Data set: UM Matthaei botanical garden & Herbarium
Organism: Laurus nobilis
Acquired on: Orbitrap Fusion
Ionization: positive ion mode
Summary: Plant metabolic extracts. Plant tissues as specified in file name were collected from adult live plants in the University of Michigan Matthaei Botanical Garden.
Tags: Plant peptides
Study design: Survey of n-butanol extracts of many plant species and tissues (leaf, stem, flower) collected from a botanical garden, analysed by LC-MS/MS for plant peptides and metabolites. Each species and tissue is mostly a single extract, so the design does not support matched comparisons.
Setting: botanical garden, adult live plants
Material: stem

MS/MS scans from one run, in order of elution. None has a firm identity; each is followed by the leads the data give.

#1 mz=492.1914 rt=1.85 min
74.0604 <3>
85.0289 <5> = C4H5O2+
87.9231 <2>
90.0553 <100>
97.0286 <26> = C5H5O2+
102.0550 <5>
106.0501 <4>
111.0445 <3>
120.0657 <22>
127.0388 <18> = C6H7O3+
139.0388 <3>
148.0599 <18>
157.0491 <20> = C7H9O4+
169.0495 <7> = C8H9O4+
175.0601 <7> = C7H11O5+
187.0598 <21> = C8H11O5+
193.0704 <21> = C7H13O6+
205.0707 <9> = C8H13O6+
211.0811 <5> = C7H15O7+
223.0808 <73> = C8H15O7+
223.1026 <4>
What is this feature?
Best ion formula, uncertain: C17H34NO15+. Likely class: Organooxygen compounds. A better scan would help confirm this. Confidence 0.89.

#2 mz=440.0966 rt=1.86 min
85.0067 <1>
127.0391 <1> = C6H7O3+
139.0396 <2> = C7H7O3+
163.0390 <6> = C9H7O3+
216.0645 <1> = C12H10NO3+
240.0649 <14> = C14H10NO3+
258.0759 <2> = C14H12NO4+
260.0555 <1> = C13H10NO5+
278.1026 <1>
376.0814 <1> = C21H14NO6+ (loss of CH2O2 + H2O)
378.0959 <11> = C21H16NO6+ (loss of CH2O3)
404.0757 <1> = C22H14NO7+ (loss of 2 H2O)
422.0892 <1> = C22H16NO8+ (loss of H2O)
440.0967 <100> = C22H18NO9+ precursor
What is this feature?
Best ion formula, uncertain: C22H18NO9+. Confidence 0.82.

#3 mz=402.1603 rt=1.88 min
57.0342 <2>
69.0343 <3>
73.0289 <3>
81.0339 <5> = C5H5O+
85.0288 <15> = C4H5O2+
95.0496 <3>
97.0287 <100> = C5H5O2+
99.0440 <2>
101.0235 <3>
103.0392 <8> = C4H7O3+
109.0284 <2>
111.0442 <6> = C6H7O2+
115.0392 <7> = C5H7O3+
119.0340 <3>
123.0441 <8> = C7H7O2+
125.9634 <2>
127.0388 <22> = C6H7O3+
133.0493 <5> = C5H9O4+
139.0388 <15> = C7H7O3+
141.0541 <5> = C7H9O3+
145.0489 <10> = C6H9O4+
151.0389 <7> = C8H7O3+
157.0495 <8> = C7H9O4+
169.0493 <51> = C8H9O4+
187.0598 <68> = C8H11O5+
194.0807 <5> = C10H12NO3+
205.0703 <30> = C8H13O6+
223.0806 <82> = C8H15O7+
223.1026 <4>
240.0861 <14> = C11H14NO5+
240.1103 <4>
330.0274 <2>
333.3396 <2>
337.0943 <4>
337.1288 <3>
341.9259 <2>
Identity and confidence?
Ion C14H28NO12+, likely [M+NH4]+ of C14H24O12; structure open. Confidence 0.81.
Chance of each structure for C14H24O12 [M+NH4]+: 0.15 CC(=O)OC1C(O)C(CO)OC1(CO)OC1OC(CO)C(O)C(O)C1O | 0.14 CC(=O)OC(C=O)C(O)C(OC1OC(CO)C(O)C(O)C1O)C(O)CO | 0.06 OCC1OC(OC2(COC3CO3)OC(CO)C(O)C2O)C(O)C(O)C1O | 0.06 CC(=O)C(=O)C(O)C(O)C(OC1OC(CO)C(O)C(O)C1O)C(O)CO | 0.59 none of these

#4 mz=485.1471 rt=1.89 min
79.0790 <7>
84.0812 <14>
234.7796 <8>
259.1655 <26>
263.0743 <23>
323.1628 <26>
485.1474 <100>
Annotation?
Best ion formula, uncertain: C21H26NO12+. The selected precursor is its M+1 isotope peak.

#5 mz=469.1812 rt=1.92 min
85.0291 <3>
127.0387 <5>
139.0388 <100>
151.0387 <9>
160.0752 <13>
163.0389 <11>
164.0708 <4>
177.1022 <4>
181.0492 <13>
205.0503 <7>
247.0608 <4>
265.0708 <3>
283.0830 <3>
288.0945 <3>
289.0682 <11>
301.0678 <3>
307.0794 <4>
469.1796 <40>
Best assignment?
Ranked ion formulas (unconfirmed): C21H29N2O10+, score 0.23. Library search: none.

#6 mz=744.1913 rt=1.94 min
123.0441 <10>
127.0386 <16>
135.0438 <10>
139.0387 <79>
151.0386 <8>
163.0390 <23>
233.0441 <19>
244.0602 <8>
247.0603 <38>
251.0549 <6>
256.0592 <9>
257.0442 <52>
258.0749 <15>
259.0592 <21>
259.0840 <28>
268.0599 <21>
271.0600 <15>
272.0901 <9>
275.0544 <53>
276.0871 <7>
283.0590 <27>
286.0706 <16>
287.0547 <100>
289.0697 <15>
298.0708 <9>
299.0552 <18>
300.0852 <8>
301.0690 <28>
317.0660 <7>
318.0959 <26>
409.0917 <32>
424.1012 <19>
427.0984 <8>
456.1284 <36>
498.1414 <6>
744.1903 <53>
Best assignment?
Ranked ion formulas (unconfirmed): C38H34NO15+, score 0.14. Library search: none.

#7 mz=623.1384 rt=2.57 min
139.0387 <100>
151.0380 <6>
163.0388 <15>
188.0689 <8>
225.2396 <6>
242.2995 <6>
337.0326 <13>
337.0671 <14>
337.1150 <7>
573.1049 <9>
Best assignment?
Ranked ion formulas (unconfirmed): C24H32O17P+, score 0.17. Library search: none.

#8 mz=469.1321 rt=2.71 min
51.9987 <3>
66.9394 <3>
73.9510 <3>
78.8829 <3>
120.0388 <3>
139.0388 <74> = C7H7O3+
151.0387 <6> = C8H7O3+
163.0386 <8> = C9H7O3+
181.0490 <11> = C9H9O4+
205.0484 <5> = C11H9O4+
247.0598 <4> = C13H11O5+
247.1333 <10> = C15H19O3+
269.7495 <4>
289.0690 <4> = C15H13O6+
307.0796 <10> = C15H15O7+
313.0677 <4>
407.1324 <15> = C20H23O9+ (loss of CH2O3)
469.1308 <100> = C21H25O12+ precursor
What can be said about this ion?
Best ion formula, uncertain: C21H25O12+. Confidence 0.58.
